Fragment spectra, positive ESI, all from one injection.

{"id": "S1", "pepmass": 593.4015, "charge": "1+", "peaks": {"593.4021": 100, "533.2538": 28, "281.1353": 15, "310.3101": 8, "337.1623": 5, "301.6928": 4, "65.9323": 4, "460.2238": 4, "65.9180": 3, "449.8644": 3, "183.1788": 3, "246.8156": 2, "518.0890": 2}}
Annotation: The ion is C32H58NaO8+. Another ion of the same compound would help confirm this. Retention time: 12.1 min.

{"id": "S2", "pepmass": 490.3883, "charge": "1+", "peaks": {"100.1124": [100, "C6H14N+"], "220.9836": 16, "83.0861": [12, "C6H11+"], "301.6971": 4, "221.0264": 4, "221.0077": 4, "220.9981": 4, "299.2219": 4, "55.0549": 3, "398.2580": 3, "149.0231": 3, "149.1678": 3, "129.8873": 3, "461.0060": 3, "173.9942": 2, "80.9961": 2, "449.4355": 2, "144.9921": 2, "163.0157": 2, "164.1186": 2}}
Annotation: The ion is C30H52NO4+. A better scan would help confirm this. Estimated probability 0.96. Retention time: 12.1 min.

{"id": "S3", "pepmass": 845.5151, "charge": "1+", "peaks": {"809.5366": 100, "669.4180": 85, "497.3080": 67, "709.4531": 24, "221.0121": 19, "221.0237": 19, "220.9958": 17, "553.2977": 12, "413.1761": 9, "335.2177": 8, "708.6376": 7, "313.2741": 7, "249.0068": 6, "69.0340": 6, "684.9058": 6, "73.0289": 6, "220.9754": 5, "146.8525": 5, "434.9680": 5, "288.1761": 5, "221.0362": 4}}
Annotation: Fragments with one fitting formula: 73.0289 C3H5O2+, 69.0340 C4H5O+. Formula: undetermined. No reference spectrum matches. Retention time: 12.1 min.

{"id": "S4", "pepmass": 366.3725, "charge": "1+", "peaks": {"366.3726": [100, "precursor"], "349.3463": [24, "C24H45O+ (NH3 lost)"], "97.1015": [22, "C7H13+"], "284.2945": [20, "C18H38NO+ (C6H10 lost)"], "220.7848": 19, "83.0861": [18, "C6H11+"], "69.0706": [14, "C5H9+"], "95.0859": [13, "C7H11+"], "331.3354": [13, "C24H43+ (H2O + NH3 lost)"], "81.0703": [12, "C6H9+"], "135.1166": [12, "C10H15+"], "111.1170": [10, "C8H15+"], "57.0705": [9, "C4H9+"], "109.1012": [8, "C8H13+"], "149.1323": [8, "C11H17+"], "220.7718": 7, "114.0916": [7, "C6H12NO+"], "125.0959": [7, "C8H13O+"], "71.0860": [7, "C5H11+"], "121.1010": [7, "C9H13+"], "123.1168": [6, "C9H15+"], "128.1071": [6, "C7H14NO+"], "85.1016": [5, "C6H13+"], "55.0549": [5, "C4H7+"], "97.0652": [5, "C6H9O+"], "100.0759": [5, "C5H10NO+"], "205.1949": 4, "111.0805": [4, "C7H11O+"], "139.1115": [4, "C9H15O+"], "67.0548": [4, "C5H7+"], "86.0605": [4, "C4H8NO+"], "254.2467": 4, "117.0981": 4, "301.7010": 4, "163.1479": [4, "C12H19+"], "198.1851": [3, "C12H24NO+"]}}
Annotation: Ion C24H48NO+, likely [M+H]+ of C24H47NO; structure open. Likely class: Fatty Acyls. Estimated probability 0.91. Retention time: 12.2 min.

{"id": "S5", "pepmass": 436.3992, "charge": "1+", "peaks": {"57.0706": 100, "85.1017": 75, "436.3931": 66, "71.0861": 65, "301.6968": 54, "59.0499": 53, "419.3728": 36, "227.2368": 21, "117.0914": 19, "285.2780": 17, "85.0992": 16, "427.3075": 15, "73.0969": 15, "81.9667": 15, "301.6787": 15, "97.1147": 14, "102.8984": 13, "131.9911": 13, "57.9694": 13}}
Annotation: Precursor loses NH3 to 419.3728. Fragments with one fitting formula: 117.0914 C6H13O2+, 85.1017 C6H13+. Formula: undetermined. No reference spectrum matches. Retention time: 12.2 min.

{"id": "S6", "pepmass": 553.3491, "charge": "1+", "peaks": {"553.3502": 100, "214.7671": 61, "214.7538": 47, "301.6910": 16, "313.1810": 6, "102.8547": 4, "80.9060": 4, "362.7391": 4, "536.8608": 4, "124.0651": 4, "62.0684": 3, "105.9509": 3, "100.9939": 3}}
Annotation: The ion is C29H54KO7+. Another ion of the same compound would help confirm this. Retention time: 12.3 min.

{"id": "S7", "pepmass": 787.4960, "charge": "1+", "peaks": {"787.4962": [100, "precursor"], "497.3083": [65, "C25H46NaO8+"], "313.1772": [50, "C18H26NaO3+"], "531.2563": [24, "C27H40NaO9+"], "220.7688": 14, "220.7826": 11, "91.0393": [7, "C3H7O3+"], "97.0288": [6, "C5H5O2+"], "243.0838": [5, "C9H16NaO6+"], "273.1857": [5, "C18H25O2+"], "313.2745": [5, "C19H37O3+"], "127.0389": [5, "C6H7O3+"], "301.6884": 5, "430.7257": 4, "61.0290": [4, "C2H5O2+"], "69.0340": [4, "C4H5O+"], "625.4396": 4, "73.0291": [4, "C3H5O2+"], "374.0769": 4, "679.3121": 4, "353.9734": 3, "491.1151": 3, "430.7569": 3, "235.9949": 3, "88.8855": 3, "372.6549": 3, "70.0588": 3, "83.0864": [3, "C6H11+"]}}
Annotation: Ion C43H72NaO11+, likely [M+Na]+ of C43H72O11; structure open. Estimated probability 0.81. Retention time: 12.4 min.

{"id": "S8", "pepmass": 475.3388, "charge": "1+", "peaks": {"475.3389": [100, "precursor"], "219.0990": [44, "C11H16NaO3+"], "301.6913": 13, "363.1711": 4, "223.7965": 3, "363.0475": 2, "195.0982": 2, "373.0872": 2, "166.0367": 2, "167.1077": [2, "C10H15O2+"], "255.9693": 2, "154.0293": 2}}
Annotation: Best ion formula, uncertain: C27H48NaO5+. A better scan would help confirm this. Estimated probability 0.79. Retention time: 12.4 min.

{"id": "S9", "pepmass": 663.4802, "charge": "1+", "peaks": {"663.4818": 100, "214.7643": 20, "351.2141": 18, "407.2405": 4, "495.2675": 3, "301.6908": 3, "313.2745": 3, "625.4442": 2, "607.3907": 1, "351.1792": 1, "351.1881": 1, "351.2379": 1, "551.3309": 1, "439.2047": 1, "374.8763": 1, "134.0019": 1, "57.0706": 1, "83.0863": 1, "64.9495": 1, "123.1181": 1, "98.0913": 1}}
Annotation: Best ion formula, uncertain: C37H68NaO8+. Retention time: 12.5 min.

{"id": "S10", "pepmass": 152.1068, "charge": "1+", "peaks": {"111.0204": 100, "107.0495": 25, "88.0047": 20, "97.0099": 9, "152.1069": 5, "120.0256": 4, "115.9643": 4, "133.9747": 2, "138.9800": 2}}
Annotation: Best ion formula, uncertain: C9H14NO+. Some main peaks are unassigned, so the spectrum may be mixed. Retention time: 12.5 min.

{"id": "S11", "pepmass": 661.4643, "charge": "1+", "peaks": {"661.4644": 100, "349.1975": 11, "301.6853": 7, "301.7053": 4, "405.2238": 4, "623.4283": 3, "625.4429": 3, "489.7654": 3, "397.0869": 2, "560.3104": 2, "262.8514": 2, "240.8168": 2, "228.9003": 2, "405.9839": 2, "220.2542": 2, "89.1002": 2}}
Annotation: Ion C37H66NaO8+, likely [M+Na]+ of C37H66O8; structure open. Retention time: 12.6 min.

{"id": "S12", "pepmass": 171.1490, "charge": "1+", "peaks": {"171.1491": [100, "precursor"], "89.0714": [48, "C3H9N2O+ (C6H10 lost)"], "72.0450": [23, "C3H6NO+ (C6H13N lost)"], "83.0861": [5, "C6H11+ (C3H8N2O lost)"], "100.1125": [4, "C6H14N+ (C3H5NO lost)"], "130.1591": 1}}
Annotation: Ion C9H19N2O+, likely [M+H]+ of C9H18N2O; structure open. Estimated probability 0.90. Retention time: 12.6 min.
Ranked candidates for C9H18N2O [M+H]+: 3-Cyclohexyl-1,1-dimethylurea, CN(C)C(=O)NC1CCCCC1 (28%); none of these (72%)

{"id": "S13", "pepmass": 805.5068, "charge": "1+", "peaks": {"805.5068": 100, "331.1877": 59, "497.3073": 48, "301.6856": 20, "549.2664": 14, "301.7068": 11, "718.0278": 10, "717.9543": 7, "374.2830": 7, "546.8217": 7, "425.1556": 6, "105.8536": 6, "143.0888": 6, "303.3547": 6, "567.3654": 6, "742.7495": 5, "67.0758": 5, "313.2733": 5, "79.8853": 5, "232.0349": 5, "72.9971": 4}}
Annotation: The ion is C43H74NaO12+. A better scan would help confirm this. Retention time: 12.7 min.

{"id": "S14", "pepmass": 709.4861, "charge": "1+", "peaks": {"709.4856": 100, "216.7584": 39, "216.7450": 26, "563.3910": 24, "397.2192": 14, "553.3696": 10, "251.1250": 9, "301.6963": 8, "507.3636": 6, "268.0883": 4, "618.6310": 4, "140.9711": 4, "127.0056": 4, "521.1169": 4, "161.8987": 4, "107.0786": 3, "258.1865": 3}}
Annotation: Best ion formula, uncertain: C38H70NaO10+. Another ion of the same compound would help confirm this. Retention time: 12.8 min.

{"id": "S15", "pepmass": 338.3412, "charge": "1+", "peaks": {"338.3412": [100, "precursor"], "97.1016": [22, "C7H13+"], "83.0861": [22, "C6H11+"], "321.3149": [22, "C22H41O+ (NH3 lost)"], "69.0705": [17, "C5H9+"], "303.3043": [15, "C22H39+ (H2O + NH3 lost)"], "95.0860": [13, "C7H11+"], "256.2631": [13, "C16H34NO+ (C6H10 lost)"], "57.0706": [12, "C4H9+"], "111.1171": [12, "C8H15+"], "81.0704": [11, "C6H9+"], "71.0862": [10, "C5H11+"], "135.1168": [10, "C10H15+"], "109.1015": [9, "C8H13+"], "149.1324": [7, "C11H17+"], "114.0915": [7, "C6H12NO+"], "111.0807": [6, "C7H11O+"], "100.0761": [6, "C5H10NO+"], "121.1013": [6, "C9H13+"], "128.1071": [6, "C7H14NO+"], "85.1017": [5, "C6H13+"], "123.1169": [5, "C9H15+"], "67.0549": [5, "C5H7+"], "163.1480": [5, "C12H19+"], "125.0962": [4, "C8H13O+"], "107.0859": [4, "C8H11+"], "97.0651": [4, "C6H9O+"], "55.0550": [4, "C4H7+"], "139.1116": [4, "C9H15O+"], "125.1326": [4, "C9H17+"], "93.0702": [3, "C7H9+"], "301.6971": 3, "142.1226": [3, "C8H16NO+"], "86.0606": [3, "C4H8NO+"], "177.1636": [3, "C13H21+"], "198.1854": [3, "C12H24NO+"]}}
Annotation: Ion C22H44NO+, likely [M+H]+ of C22H43NO; structure open. Likely class: Fatty Acyls. Estimated probability 0.95. Retention time: 12.9 min.

{"id": "S16", "pepmass": 364.3570, "charge": "1+", "peaks": {"364.3570": [100, "precursor"], "220.0192": 17, "100.1124": [10, "C6H14N+"], "83.0861": [10, "C6H11+"], "97.1014": [4, "C7H13+"], "282.2787": [4, "C18H36NO+ (C6H10 lost)"], "69.0705": [4, "C5H9+"], "301.6906": 3, "114.0915": [3, "C6H12NO+"], "57.0705": [3, "C4H9+"], "149.1320": [2, "C11H17+"], "236.1529": 2, "111.1168": [2, "C8H15+"], "247.2425": [2, "C18H31+"], "236.1394": 2, "132.1142": 2, "208.1907": 2, "187.9915": 2, "131.9848": 2, "150.1682": 2, "147.9978": 1}}
Annotation: Best ion formula, uncertain: C24H46NO+. Estimated probability 0.51. Retention time: 13.0 min.

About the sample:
Species named by the depositors: Synechococcus and Environmental
Instrument: Q-Exactive HF
Preparation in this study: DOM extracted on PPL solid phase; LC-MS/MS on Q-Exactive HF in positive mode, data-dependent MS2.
Method: Q-Exactive HF, positive mode, MS2
Project: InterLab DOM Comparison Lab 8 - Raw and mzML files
